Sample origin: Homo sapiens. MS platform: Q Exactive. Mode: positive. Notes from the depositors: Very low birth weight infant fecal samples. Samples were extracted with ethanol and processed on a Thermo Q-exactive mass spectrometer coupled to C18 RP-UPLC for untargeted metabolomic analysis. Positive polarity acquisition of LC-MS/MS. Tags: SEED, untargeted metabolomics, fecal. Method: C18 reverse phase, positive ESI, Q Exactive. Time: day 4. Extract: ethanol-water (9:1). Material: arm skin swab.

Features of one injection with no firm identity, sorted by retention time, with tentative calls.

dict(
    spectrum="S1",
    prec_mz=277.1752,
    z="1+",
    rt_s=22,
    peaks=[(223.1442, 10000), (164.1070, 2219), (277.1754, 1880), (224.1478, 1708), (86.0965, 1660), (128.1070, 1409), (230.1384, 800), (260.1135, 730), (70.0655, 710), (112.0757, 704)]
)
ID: Ion C12H25N2O5+, likely [M+H]+ of C12H24N2O5; structure open. (p = 0.83).
Possible structures for C12H24N2O5 [M+H]+ (probability): CC(=O)NCCCCCNCC(=O)C(O)C(O)CO (in silico) (0.12); not listed (0.88)
Annotated peaks: 70.0655 C4H8N+; 86.0965 C5H12N+; 112.0757 C6H10NO+; 128.1070 C7H14NO+; 164.1070 C10H14NO+; 223.1442 C12H19N2O2+; 230.1384 C11H20NO4+; 277.1754 precursor

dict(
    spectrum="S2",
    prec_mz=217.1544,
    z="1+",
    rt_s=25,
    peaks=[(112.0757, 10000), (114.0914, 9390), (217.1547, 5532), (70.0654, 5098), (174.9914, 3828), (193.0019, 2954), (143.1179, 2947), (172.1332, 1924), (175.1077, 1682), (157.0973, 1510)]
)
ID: Ion C10H21N2O3+, likely [M+H]+ of C10H20N2O3; structure open. (p = 0.89).
Annotated peaks: 70.0654 C4H8N+; 112.0757 C6H10NO+; 114.0914 C6H12NO+; 143.1179 C7H15N2O+; 157.0973 C7H13N2O2+; 172.1332 C9H18NO2+; 175.1077 C7H15N2O3+; 217.1547 precursor

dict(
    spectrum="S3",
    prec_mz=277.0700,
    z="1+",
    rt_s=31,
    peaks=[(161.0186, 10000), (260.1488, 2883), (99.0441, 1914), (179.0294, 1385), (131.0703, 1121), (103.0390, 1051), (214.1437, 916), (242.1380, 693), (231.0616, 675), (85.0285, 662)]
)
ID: Ion formula probably C14H13O6+. Some main peaks are unassigned, so the spectrum may be mixed.

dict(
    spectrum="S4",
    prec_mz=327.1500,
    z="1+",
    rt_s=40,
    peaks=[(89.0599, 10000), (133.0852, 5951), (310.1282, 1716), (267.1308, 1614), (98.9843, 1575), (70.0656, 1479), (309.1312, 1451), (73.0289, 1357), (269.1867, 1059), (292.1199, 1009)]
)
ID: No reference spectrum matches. No formula scored well. Fragments with one fitting formula: 89.0599 C4H9O2+, 73.0289 C3H5O2+, 70.0656 C4H8N+.

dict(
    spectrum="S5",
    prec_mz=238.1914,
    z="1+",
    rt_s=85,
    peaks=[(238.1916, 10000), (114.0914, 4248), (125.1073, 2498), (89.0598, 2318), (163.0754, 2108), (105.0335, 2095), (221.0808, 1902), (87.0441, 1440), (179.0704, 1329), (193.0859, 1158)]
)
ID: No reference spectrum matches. No formula scored well. Fragments with one fitting formula: 125.1073 C7H13N2+.

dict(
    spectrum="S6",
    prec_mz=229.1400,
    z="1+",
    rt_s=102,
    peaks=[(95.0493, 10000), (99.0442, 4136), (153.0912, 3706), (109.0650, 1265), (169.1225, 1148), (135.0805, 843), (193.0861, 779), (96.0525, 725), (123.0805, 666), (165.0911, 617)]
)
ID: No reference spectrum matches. No formula scored well.

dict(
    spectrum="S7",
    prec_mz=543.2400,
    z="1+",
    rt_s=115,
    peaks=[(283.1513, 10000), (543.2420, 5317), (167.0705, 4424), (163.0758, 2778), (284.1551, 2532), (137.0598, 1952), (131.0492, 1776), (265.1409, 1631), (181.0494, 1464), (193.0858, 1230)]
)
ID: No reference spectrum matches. Ranked ion formulas (unconfirmed): C24H40NaO12+ (94% of fragment height).

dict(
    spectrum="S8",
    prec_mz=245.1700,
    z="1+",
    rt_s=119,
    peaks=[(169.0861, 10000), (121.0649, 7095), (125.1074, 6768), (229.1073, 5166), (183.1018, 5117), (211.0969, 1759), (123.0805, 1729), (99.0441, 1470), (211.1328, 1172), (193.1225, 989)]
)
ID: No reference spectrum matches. No formula scored well. Fragments with one fitting formula: 125.1074 C7H13N2+.

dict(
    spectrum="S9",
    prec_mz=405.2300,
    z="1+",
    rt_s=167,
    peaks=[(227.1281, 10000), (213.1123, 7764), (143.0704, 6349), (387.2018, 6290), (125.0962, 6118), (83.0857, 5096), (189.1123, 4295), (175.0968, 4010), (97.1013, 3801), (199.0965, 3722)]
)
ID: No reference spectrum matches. Ranked ion formulas (unconfirmed): C20H37O6S+ (90% of fragment height). Fragments with one fitting formula: 97.1013 C7H13+, 83.0857 C6H11+.

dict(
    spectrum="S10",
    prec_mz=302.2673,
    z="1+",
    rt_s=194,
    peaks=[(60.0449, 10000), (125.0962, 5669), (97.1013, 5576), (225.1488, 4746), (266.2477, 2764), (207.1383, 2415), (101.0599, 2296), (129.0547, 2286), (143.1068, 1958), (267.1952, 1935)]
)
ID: Ion formula probably C17H36NO3+. This scan alone may not settle the call. (p = 0.58).
Annotated peaks: 60.0449 C2H6NO+; 97.1013 C7H13+; 101.0599 C5H9O2+; 125.0962 C8H13O+; 129.0547 C6H9O3+; 143.1068 C8H15O2+; 266.2477 C17H32NO+

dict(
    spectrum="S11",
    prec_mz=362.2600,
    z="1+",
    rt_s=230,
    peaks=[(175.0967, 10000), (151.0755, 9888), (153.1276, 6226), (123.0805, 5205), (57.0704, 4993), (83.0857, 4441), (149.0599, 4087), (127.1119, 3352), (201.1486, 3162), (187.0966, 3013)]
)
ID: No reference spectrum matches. No formula scored well. Fragments with one fitting formula: 83.0857 C6H11+, 57.0704 C4H9+.

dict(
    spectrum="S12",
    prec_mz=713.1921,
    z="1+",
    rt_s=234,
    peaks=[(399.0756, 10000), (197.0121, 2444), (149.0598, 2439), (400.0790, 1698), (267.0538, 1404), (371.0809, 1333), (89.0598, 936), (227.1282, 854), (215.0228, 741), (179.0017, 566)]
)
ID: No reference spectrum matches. Ranked ion formulas (unconfirmed): C23H41N2O21S+ (100% of fragment height). Fragments with one fitting formula: 89.0598 C4H9O2+.

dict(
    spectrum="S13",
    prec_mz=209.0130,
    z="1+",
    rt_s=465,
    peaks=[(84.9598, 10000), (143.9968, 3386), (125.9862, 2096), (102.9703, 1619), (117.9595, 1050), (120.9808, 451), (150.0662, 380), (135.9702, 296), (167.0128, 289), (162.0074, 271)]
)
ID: Likely inorganic or metal-containing ion. (p = 0.80)
